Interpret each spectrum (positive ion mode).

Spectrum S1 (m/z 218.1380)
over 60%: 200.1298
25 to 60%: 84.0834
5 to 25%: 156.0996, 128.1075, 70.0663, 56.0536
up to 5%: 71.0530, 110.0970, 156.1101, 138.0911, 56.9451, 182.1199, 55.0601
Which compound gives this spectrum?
Tentative composition C10H20NO4+. This spectrum alone may not be enough to confirm it. Estimated probability 0.70. Observed at 22.8 min.

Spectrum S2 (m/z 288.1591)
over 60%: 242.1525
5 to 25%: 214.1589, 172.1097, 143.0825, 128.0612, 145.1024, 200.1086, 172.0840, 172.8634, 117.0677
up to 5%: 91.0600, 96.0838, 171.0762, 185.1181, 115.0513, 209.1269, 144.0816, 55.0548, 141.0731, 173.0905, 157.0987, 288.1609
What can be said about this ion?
Precursor loses C2H2O3 to 214.1589. Tentative composition C15H23NNaO3+. This scan alone may not settle the call. Estimated probability 0.64. Observed at 22.8 min.

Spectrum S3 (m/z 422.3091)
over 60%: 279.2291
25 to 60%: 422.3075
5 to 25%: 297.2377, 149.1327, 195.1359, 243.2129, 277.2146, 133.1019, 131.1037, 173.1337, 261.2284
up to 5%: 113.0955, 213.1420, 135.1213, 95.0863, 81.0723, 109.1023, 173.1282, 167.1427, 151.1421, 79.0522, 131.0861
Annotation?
Fragments with one fitting formula: 173.1337 C13H17+, 149.1327 C11H17+, 133.1019 C10H13+. Observed at 22.8 min.

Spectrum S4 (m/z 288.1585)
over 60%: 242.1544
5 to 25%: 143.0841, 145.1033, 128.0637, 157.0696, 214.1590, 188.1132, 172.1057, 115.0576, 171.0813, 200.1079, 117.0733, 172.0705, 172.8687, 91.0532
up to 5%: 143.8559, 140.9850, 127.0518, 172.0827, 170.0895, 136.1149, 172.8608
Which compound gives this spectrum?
Precursor loses CH2O2 to 242.1544, C2H2O3 to 214.1590. Formula candidates: C17H22NO3+ (score 0.42, explains 30%). Observed at 22.8 min.

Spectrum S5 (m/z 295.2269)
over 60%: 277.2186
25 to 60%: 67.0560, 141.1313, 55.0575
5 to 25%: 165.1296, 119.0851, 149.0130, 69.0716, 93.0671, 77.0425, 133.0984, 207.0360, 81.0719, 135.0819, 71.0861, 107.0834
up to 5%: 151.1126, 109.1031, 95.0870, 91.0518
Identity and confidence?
Precursor loses H2O to 277.2186. Main product ions: 277.2186 C18H29O2+, 119.0851 C9H11+. Ion formula C18H31O3+; adduct and structure open. Some main peaks are unassigned, so the spectrum may be mixed. Observed at 22.9 min.

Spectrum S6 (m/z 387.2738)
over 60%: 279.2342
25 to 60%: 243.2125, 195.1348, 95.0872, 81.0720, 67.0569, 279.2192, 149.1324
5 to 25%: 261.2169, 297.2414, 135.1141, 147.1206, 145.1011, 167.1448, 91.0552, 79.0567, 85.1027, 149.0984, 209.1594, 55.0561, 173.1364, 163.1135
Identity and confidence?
Fragments with one fitting formula: 149.1324 C11H17+, 145.1011 C11H13+, 91.0552 C7H7+. Observed at 22.9 min.

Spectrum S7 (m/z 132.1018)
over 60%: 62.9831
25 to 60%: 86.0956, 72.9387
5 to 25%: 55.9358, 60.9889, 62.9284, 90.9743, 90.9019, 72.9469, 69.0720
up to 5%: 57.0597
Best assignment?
Precursor loses CH2O2 to 86.0956. Ion C6H14NO2+, likely [M+H]+ of C6H13NO2; structure open. Some main peaks are unassigned, so the spectrum may be mixed. Observed at 22.9 min.

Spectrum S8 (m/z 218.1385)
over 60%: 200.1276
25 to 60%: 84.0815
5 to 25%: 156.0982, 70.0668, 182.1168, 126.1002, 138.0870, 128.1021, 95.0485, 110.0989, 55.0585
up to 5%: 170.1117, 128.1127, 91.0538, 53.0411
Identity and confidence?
Precursor loses H2O to 200.1276. Tentative composition C10H20NO4+. This spectrum alone may not be enough to confirm it. Estimated probability 0.74. Observed at 22.9 min.

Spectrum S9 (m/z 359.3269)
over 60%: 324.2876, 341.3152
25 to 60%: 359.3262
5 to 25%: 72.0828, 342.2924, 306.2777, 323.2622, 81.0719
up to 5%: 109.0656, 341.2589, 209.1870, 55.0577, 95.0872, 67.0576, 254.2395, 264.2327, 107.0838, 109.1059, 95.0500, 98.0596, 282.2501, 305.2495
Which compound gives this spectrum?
Tentative composition C20H43N2O3+. This spectrum alone may not be enough to confirm it. Observed at 22.9 min.

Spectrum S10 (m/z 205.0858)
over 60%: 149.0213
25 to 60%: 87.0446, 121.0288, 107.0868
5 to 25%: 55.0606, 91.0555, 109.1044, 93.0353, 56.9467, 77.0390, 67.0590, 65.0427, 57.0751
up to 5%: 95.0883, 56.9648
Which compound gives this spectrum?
Ion C12H13O3+, likely [M+H]+ of C12H12O3; structure open. Observed at 22.9 min.

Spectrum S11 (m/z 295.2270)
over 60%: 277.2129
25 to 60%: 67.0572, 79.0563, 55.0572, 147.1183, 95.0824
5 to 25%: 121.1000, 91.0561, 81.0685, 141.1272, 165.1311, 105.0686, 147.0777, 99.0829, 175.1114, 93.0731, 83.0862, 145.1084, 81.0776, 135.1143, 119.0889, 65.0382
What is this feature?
Assigned ions: 147.1183 C11H15+, 141.1272 C9H17O+. Ion formula C18H31O3+; adduct and structure open. Some main peaks are unassigned, so the spectrum may be mixed. Observed at 22.9 min.

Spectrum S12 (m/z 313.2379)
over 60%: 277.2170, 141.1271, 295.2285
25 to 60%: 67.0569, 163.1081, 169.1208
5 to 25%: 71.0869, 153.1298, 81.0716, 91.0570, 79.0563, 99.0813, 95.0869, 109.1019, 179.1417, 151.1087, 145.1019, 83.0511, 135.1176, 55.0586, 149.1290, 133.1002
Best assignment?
Precursor loses H2O to 295.2285, 2 H2O to 277.2170. Ion formula C18H33O4+; adduct and structure open. This scan alone may not settle the call. Estimated probability 0.96. Observed at 22.9 min.

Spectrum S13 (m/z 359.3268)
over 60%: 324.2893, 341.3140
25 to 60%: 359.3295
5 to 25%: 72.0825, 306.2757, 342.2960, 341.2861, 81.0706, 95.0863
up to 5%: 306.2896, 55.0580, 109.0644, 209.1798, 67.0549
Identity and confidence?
Precursor loses H2O + NH3 to 324.2893. Tentative composition C20H43N2O3+. This spectrum alone may not be enough to confirm it. Observed at 22.9 min.

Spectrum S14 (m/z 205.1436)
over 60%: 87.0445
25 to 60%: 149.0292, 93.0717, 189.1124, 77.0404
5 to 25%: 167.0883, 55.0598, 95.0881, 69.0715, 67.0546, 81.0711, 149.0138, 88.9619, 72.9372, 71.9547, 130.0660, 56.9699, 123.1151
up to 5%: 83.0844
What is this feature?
Tentative composition C10H21O4+. Some main peaks are unassigned, so the spectrum may be mixed. Observed at 22.9 min.

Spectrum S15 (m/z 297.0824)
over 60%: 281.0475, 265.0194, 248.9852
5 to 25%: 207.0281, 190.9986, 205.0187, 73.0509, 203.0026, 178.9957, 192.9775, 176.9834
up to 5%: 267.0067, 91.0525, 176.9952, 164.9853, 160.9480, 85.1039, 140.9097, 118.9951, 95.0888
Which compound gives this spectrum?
Reads as siloxane background ion. Estimated probability 0.95. Observed at 22.9 min.

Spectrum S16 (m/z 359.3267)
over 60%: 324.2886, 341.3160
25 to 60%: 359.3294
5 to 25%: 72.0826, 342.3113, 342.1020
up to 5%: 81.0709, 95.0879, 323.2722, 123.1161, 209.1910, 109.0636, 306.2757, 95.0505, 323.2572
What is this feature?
Precursor loses H2O to 341.3160. Peaks explained: 341.3160 C20H41N2O2+, 324.2886 C20H38NO2+, 81.0709 C6H9+. Ion C20H43N2O3+, likely [M+H]+ of C20H42N2O3; structure open. Estimated probability 0.86. Observed at 22.9 min.
Candidates for C20H42N2O3 [M+H]+, with the chance of each: NCCCCNC(=O)CCCCCCCCC(O)CCCCCCO (in silico): 0.08; NCCCCNC(=O)CCCCCCCC(O)CCCCCCCO (in silico): 0.07; none of these: 0.85

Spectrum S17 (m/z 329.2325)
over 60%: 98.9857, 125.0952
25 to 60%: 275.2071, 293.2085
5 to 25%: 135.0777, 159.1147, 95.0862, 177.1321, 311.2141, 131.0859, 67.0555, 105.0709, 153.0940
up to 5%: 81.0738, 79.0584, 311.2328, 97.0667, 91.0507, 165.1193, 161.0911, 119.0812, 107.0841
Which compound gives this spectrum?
Peaks explained: 131.0859 C10H11+, 105.0709 C8H9+, 95.0862 C7H11+, 67.0555 C5H7+. Ion formula C18H33O5+; adduct and structure open. Some main peaks are unassigned, so the spectrum may be mixed. Observed at 22.9 min.

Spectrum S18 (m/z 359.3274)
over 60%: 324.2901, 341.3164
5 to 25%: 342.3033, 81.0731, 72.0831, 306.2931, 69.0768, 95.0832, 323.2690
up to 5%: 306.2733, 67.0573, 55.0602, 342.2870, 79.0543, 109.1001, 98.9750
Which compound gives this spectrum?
Precursor loses NH3 to 342.3033, H2O to 341.3164, H2O + NH3 to 324.2901. Formula candidates: C20H43N2O3+ (score 0.90, explains 49%). Top candidate: [M+H]+ of C20H42N2O3. Assuming C20H43N2O3+: fragment formulas: 342.3033 C20H40NO3+, 341.3164 C20H41N2O2+, 324.2901 C20H38NO2+. Observed at 22.9 min.

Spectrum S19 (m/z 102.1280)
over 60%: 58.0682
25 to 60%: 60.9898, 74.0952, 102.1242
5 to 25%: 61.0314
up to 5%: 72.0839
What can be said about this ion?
Ion formula C6H16N+; adduct and structure open. Some main peaks are unassigned, so the spectrum may be mixed. Observed at 22.9 min.

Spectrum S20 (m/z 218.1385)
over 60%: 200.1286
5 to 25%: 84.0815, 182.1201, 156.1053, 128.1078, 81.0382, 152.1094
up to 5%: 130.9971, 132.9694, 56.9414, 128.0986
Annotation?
Precursor loses H2O to 200.1286. Tentative composition C10H20NO4+. This spectrum alone may not be enough to confirm it. Estimated probability 0.82. Observed at 22.9 min.

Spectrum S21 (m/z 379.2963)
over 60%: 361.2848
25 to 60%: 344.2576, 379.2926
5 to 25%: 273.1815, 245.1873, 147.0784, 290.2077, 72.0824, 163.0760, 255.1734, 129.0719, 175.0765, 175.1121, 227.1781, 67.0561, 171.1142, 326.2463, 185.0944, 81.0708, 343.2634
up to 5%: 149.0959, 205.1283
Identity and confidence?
Peaks explained: 361.2848 C22H37N2O2+, 344.2576 C22H34NO2+, 245.1873 C12H25N2O3+, 175.1121 C12H15O+, 175.0765 C11H11O2+, 163.0760 C10H11O2+. Ion C22H39N2O3+, likely [M+H]+ of C22H38N2O3; structure open. Estimated probability 0.88. Observed at 23.0 min.

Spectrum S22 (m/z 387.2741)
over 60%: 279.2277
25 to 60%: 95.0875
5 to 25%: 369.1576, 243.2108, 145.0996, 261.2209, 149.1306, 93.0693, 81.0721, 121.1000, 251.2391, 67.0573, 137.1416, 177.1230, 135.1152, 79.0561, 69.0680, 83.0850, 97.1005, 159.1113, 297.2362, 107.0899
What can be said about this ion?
Fragments with one fitting formula: 97.1005 C7H13+, 83.0850 C6H11+. Observed at 23.1 min.

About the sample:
Source given for the study: vinegar
MS platform: Agilent 5977B,  TripleTOF5600
Sample: material: commercial vinegar
Data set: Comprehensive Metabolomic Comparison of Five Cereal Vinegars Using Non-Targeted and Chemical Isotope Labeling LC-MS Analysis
